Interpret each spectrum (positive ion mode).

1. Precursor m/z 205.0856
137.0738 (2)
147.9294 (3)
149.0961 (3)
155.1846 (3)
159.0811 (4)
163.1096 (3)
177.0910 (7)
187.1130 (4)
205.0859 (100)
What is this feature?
Tentative composition C12H13O3+. Retention 1266 s.

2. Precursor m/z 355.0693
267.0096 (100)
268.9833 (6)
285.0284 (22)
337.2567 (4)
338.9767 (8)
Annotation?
Likely siloxane background ion. A better scan would help confirm this. (p = 0.93). Retention 1223 s.

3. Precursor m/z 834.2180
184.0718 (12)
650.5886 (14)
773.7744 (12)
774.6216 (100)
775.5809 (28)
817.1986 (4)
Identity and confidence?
Likely siloxane background ion. A better scan would help confirm this. (p = 0.93). Retention 1198 s.

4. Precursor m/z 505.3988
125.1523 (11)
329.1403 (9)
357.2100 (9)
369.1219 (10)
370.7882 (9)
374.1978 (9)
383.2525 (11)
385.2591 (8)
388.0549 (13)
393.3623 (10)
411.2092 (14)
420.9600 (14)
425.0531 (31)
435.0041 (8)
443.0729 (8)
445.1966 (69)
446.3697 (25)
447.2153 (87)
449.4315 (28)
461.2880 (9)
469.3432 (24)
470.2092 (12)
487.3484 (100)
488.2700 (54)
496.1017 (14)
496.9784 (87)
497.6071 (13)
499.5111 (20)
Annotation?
Tentative composition C30H53N2O4+. A better scan would help confirm this. Some main peaks are unassigned, so the spectrum may be mixed. Retention 1238 s.

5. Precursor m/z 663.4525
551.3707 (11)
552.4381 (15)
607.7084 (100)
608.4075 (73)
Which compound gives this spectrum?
Tentative composition C42H64O4P+. A better scan would help confirm this. Some main peaks are unassigned, so the spectrum may be mixed. Retention 1256 s.

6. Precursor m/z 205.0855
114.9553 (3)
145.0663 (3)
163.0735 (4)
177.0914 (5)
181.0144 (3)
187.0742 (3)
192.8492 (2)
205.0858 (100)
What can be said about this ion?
Tentative composition C12H13O3+. Retention 1201 s.

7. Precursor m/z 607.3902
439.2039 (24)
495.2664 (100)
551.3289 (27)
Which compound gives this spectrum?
Ion C38H56O4P+, likely [M+H]+ of C38H55O4P; structure open. (p = 0.88). Retention 1259 s.
Fragment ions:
- m/z 551.3289 C34H48O4P+
- m/z 495.2664 C30H40O4P+
- m/z 439.2039 C26H32O4P+
Structure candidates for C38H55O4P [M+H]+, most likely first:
- CC(C)(C)c1ccc(OP(=O)(Oc2ccc(C(C)(C)C)cc2C(C)(C)C)Oc2ccc(C(C)(C)C)cc2C(C)(C)C)cc1 (in silico) 0.16
- (2-tert-butylphenyl) bis(2,4-ditert-butylphenyl) phosphate, CC(C)(C)c1ccc(OP(=O)(Oc2ccccc2C(C)(C)C)Oc2ccc(C(C)(C)C)cc2C(C)(C)C)c(C(C)(C)C)c1 0.04
- other 0.80

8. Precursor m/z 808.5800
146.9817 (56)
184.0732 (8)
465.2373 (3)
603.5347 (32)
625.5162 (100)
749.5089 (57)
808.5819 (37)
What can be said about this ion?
Tentative composition C44H84NNaO8P+. Likely class: Glycerophospholipids. (p = 0.64). Retention 1253 s.
Fragment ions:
- m/z 808.5819 precursor
- m/z 749.5089 C41H75NaO8P+
- m/z 146.9817 C2H5NaO4P+

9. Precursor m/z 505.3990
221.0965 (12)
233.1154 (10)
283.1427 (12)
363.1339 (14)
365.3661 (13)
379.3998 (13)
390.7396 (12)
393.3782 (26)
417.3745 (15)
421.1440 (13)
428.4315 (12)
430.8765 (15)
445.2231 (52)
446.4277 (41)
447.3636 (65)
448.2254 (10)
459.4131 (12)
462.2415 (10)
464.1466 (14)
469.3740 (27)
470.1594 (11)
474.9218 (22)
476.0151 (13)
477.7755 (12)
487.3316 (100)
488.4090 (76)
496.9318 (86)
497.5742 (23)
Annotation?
Tentative composition C30H53N2O4+. A better scan would help confirm this. Retention 1273 s.

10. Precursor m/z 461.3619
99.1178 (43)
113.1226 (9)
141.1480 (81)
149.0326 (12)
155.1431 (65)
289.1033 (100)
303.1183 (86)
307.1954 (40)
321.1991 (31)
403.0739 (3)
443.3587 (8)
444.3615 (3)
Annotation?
Composition C29H49O4+; not identified further. A better scan would help confirm this. Some main peaks are unassigned, so the spectrum may be mixed. Retention 1188 s.

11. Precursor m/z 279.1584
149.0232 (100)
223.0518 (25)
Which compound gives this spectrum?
Ion C16H23O4+, likely [M+H]+ of C16H22O4; structure open. Likely class: Benzene and substituted derivatives. (p = 0.88). Retention 1214 s.
Fragment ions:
- m/z 149.0232 C8H5O3+
Structure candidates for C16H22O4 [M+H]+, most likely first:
- Diisobutyl phthalate, CC(C)COC(=O)c1ccccc1C(=O)OCC(C)C 0.21
- Dibutyl phthalate, CCCCOC(=O)c1ccccc1C(=O)OCCCC 0.05
- Octyl hydrogen phthalate, CCCCCCCCOC(=O)c1ccccc1C(=O)O 0.04
- other 0.70

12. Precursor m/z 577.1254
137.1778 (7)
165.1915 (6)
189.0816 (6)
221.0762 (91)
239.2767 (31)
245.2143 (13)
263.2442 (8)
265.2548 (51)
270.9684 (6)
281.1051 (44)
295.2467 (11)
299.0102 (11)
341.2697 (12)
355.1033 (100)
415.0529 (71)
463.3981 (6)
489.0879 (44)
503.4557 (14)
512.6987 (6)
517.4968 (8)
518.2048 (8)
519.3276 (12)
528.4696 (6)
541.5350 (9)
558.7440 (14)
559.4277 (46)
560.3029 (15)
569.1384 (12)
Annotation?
Likely siloxane background ion. A better scan would help confirm this. (p = 0.93). Retention 1224 s.

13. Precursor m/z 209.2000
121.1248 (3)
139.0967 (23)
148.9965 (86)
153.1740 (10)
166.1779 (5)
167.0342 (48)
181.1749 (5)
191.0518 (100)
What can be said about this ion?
Tentative composition C13H25N2+. A better scan would help confirm this. Some main peaks are unassigned, so the spectrum may be mixed. Retention 1184 s.

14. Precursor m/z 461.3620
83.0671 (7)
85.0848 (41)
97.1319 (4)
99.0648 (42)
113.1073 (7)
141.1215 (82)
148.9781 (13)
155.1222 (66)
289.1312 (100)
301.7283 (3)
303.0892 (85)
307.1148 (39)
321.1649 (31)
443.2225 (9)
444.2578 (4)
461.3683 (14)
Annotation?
Composition C29H49O4+; not identified further. A better scan would help confirm this. Some main peaks are unassigned, so the spectrum may be mixed. Retention 1248 s.

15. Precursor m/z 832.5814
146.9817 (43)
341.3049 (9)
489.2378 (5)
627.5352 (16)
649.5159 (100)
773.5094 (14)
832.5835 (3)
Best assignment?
Tentatively the lipid PC 38:4 (C46H84NO8P, [M+Na]+). (p = 0.50). Retention 1231 s.
Fragment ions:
- m/z 832.5835 precursor
- m/z 773.5094 C43H75NaO8P+
- m/z 489.2378 C25H39NaO6P+
- m/z 341.3049 C21H41O3+
- m/z 146.9817 C2H5NaO4P+

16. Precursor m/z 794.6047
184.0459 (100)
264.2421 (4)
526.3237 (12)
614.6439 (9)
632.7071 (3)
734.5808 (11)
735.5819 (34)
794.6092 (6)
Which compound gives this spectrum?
Tentative composition C46H85NO7P+. A better scan would help confirm this. Retention 1283 s.

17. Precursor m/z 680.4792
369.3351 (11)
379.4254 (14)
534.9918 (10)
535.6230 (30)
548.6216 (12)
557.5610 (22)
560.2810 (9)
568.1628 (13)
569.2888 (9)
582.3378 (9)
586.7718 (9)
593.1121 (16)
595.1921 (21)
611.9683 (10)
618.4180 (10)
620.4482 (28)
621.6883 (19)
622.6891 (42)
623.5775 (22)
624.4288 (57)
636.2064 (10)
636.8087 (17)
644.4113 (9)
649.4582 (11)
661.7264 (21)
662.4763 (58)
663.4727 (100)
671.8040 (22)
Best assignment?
Tentative composition C42H67NO4P+. This ion alone may not settle the call. Retention 1260 s.

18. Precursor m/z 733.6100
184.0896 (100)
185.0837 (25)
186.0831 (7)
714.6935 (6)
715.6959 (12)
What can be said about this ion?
Tentative composition C42H86O7P+. A better scan would help confirm this. (p = 0.81). Retention 1212 s.

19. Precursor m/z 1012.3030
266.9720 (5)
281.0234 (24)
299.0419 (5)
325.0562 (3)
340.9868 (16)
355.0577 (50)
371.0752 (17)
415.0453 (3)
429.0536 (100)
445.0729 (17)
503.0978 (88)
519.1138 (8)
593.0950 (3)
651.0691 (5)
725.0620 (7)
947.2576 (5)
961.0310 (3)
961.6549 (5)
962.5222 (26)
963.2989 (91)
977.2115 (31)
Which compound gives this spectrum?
Likely siloxane background ion. A better scan would help confirm this. (p = 0.93). Retention 1289 s.

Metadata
Organism: Homo sapiens
Acquired on: LTQ Velos ETD
Preparation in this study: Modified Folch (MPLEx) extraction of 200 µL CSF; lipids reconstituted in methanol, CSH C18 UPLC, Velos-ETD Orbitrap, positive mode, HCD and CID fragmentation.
Material: cerebrospinal fluid
Method: lipidomics LC-MS/MS positive mode
Clinical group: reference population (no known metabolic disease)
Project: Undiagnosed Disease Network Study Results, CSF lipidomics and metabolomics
